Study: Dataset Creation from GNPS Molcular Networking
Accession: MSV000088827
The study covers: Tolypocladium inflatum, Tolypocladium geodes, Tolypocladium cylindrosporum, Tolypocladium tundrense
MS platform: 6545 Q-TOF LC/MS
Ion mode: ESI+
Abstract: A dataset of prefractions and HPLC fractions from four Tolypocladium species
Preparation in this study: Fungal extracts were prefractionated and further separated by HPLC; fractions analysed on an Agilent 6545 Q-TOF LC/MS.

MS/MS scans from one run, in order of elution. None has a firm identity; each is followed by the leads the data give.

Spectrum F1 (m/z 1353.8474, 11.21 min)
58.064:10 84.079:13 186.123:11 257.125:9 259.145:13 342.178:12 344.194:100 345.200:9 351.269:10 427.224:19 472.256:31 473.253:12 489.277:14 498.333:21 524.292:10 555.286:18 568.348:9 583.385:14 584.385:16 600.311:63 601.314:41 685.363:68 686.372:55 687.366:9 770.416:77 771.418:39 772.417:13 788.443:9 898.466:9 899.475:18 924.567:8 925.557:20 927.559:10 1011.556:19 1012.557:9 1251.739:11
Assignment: Ion formula probably C67H113N14O15+. This scan alone may not settle the call. Much of the strong signal is not assigned to this ion.

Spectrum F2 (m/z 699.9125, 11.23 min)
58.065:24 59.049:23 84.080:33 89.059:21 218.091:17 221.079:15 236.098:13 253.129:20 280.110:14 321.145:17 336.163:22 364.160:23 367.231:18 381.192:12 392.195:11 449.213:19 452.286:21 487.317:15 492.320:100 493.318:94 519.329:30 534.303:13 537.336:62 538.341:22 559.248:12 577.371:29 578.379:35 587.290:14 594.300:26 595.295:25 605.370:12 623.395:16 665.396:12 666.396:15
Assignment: Small ions: 89.059 C4H9O2+, 84.080 C5H10N+, 59.049 C3H7O+, 58.065 C3H8N+. Commonly read as 89.059 (polyethylene glycol unit), 84.080 (lysine or pipecolate immonium), though other structures fit.

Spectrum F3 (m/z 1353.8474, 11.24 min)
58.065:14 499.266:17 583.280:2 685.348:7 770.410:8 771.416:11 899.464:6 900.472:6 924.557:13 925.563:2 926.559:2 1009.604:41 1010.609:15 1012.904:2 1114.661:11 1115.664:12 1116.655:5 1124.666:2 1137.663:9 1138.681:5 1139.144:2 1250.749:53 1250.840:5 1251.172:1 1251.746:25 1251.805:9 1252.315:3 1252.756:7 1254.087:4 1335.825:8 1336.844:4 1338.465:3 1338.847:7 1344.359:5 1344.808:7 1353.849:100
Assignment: Ion formula probably C67H113N14O15+. (p = 0.64).
Peaks: 58.065 C3H8N+; 1250.749 C62H100N13O14+; 1251.746 C61H99N14O14+; 1252.756 C63H102N11O15+; 1353.849 precursor

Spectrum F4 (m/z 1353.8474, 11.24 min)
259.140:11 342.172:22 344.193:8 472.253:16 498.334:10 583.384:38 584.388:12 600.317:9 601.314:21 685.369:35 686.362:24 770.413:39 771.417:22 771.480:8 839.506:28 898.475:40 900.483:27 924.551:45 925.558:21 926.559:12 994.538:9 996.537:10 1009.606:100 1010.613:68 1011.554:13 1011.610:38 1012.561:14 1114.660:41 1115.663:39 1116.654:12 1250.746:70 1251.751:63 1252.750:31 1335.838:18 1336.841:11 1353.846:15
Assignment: Ion formula probably C67H113N14O15+. (p = 0.56).
Peaks: 1250.746 C62H100N13O14+; 1252.750 C63H102N11O15+; 1335.838 C67H111N14O14+ loss of H2O; 1336.841 C67H112N14O14+•; 1353.846 precursor

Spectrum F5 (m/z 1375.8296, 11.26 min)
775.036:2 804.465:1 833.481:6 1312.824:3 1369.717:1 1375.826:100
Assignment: Ion formula probably C67H112N14NaO15+. This ion alone may not settle the call.

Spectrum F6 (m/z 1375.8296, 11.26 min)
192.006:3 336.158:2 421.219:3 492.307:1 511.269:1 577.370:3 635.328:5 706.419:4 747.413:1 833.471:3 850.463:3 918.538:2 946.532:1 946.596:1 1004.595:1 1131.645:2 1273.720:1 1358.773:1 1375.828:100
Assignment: Ion formula probably C67H112N14NaO15+. This ion alone may not settle the call.

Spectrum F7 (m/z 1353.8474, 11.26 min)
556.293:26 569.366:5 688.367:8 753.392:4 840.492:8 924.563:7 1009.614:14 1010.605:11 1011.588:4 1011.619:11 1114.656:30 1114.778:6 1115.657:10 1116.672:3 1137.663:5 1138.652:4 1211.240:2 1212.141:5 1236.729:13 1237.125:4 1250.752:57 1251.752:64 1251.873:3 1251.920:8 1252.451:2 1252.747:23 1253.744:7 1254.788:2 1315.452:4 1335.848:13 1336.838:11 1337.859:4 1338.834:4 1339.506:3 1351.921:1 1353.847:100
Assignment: Ion formula probably C67H113N14O15+. (p = 0.59).
Peaks: 1138.652 C56H88N11O14+; 1250.752 C62H100N13O14+; 1252.747 C63H102N11O15+; 1253.744 C62H101N12O15+; 1336.838 C67H112N14O14+•; 1353.847 precursor

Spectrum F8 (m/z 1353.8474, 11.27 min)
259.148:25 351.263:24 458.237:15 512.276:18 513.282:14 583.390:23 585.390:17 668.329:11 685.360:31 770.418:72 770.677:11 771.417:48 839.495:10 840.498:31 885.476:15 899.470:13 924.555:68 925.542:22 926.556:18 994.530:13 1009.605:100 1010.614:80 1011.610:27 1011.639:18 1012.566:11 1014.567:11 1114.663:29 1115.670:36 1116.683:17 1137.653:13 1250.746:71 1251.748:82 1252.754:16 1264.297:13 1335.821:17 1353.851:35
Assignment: Ion formula probably C67H113N14O15+. (p = 0.59).
Peaks: 1137.653 C57H89N10O14+; 1251.748 C61H99N14O14+; 1252.754 C63H102N11O15+; 1335.821 C67H109N13O15+•; 1353.851 precursor

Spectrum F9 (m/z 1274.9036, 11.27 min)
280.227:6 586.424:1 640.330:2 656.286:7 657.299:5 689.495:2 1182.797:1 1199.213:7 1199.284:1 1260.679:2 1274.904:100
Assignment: Ion formula probably C66H120N11O13+.

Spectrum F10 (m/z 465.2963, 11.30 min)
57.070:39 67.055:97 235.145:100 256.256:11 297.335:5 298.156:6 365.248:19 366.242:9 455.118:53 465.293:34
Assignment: Small ions: 67.055 C5H7+, 57.070 C4H9+.

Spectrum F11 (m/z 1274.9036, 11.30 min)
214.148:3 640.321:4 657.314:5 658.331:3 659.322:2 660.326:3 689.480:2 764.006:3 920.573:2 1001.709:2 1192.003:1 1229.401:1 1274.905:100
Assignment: Ion formula probably C66H120N11O13+. This scan alone may not settle the call.

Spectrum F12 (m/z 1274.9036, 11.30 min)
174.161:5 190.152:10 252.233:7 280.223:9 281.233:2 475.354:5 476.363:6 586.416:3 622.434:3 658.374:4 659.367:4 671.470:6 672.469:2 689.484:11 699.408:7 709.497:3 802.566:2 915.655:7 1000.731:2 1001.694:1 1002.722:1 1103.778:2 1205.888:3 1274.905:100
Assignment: Ion formula probably C66H120N11O13+. Likely class: Peptidomimetics. (p = 0.55).
Peaks: 252.233 C16H30NO+; 281.233 C15H29N4O+; 1205.888 C63H117N10O12+ loss of C3H3NO; 1274.905 precursor
Structure candidates for C66H119N11O13 [M+H]+, most likely first: CC=CCC(C)C(O)C1C(=O)NC(CC)C(=O)N(C)C(C)C(=O)N(C)C(C(C)CCC(C)(C)O)C(=O)NC(C(C)C)C(=O)N(C)C(CC(C)C)C(=O)NC(C)C(=O)NC(C)C(=O)N(C)C(CC(C)C)C(=O)N(C)C(CC(C)C)C(=O)N(C)C(C(C)C)C(=O)N1C, p=13%; CC=CCC(C)C(O)C1C(=O)NC(C(C)O)C(=O)N(C)C(CC(C)C)C(=O)N(C)C(CC(C)C)C(=O)NC(CC(C)C)C(=O)N(C)C(CC(C)C)C(=O)NC(C)C(=O)NC(C)C(=O)N(C)C(CC(C)C)C(=O)NC(CC(C)C)C(=O)N(C)C(C(C)C)C(=O)N1C, p=6%; CC=CCC(C)C(O)C1C(=O)NC(CC)C(=O)N(C)C(C(C)C)C(=O)N(C)C(C(C)COC)C(=O)NC(C(C)C)C(=O)N(C)C(CCC(C)C)C(=O)NC(C)C(=O)NC(C)C(=O)N(C)C(CC(C)C)C(=O)N(C)C(CC(C)C)C(=O)N(C)C(C(C)C)C(=O)N1C, p=5%; CC=CCC(C)C(O)C1C(=O)NC(CC)C(=O)N(C)C(OC(C)(C)C)C(=O)N(C)C(CC(C)C)C(=O)NC(C(C)C)C(=O)N(C)C(CC(C)C)C(=O)NC(C)C(=O)NC(C)C(=O)N(C)C(CC(C)C)C(=O)N(C)C(CC(C)C)C(=O)N(C)C(C(C)C)C(=O)N1C, p=4%; other, p=72%

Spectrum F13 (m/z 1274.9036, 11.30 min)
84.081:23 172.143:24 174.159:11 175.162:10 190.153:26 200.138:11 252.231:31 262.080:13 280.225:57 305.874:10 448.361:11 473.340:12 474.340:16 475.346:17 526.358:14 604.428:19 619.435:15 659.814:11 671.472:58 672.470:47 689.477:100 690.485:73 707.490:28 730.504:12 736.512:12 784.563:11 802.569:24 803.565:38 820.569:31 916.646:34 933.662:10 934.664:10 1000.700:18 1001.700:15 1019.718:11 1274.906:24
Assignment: Ion formula probably C66H120N11O13+. (p = 0.80).
Peaks: 84.081 C5H10N+; 174.159 C8H20N3O+; 252.231 C16H30NO+; 1274.906 precursor

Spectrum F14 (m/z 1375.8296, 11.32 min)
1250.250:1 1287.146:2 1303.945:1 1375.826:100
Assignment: Ion formula probably C67H112N14NaO15+. This ion alone may not settle the call.

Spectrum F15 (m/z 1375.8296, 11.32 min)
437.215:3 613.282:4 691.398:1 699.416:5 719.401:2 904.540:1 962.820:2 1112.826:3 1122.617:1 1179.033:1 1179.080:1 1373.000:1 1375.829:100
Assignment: Ion formula probably C67H112N14NaO15+. This ion alone may not settle the call.

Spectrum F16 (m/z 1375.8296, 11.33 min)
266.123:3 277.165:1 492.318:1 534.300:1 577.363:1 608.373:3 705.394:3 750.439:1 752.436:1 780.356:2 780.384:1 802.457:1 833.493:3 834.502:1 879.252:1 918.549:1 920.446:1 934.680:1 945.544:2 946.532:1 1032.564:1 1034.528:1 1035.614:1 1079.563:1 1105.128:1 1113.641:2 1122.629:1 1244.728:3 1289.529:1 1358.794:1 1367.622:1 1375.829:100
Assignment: Ion formula probably C67H112N14NaO15+. This ion alone may not settle the call.
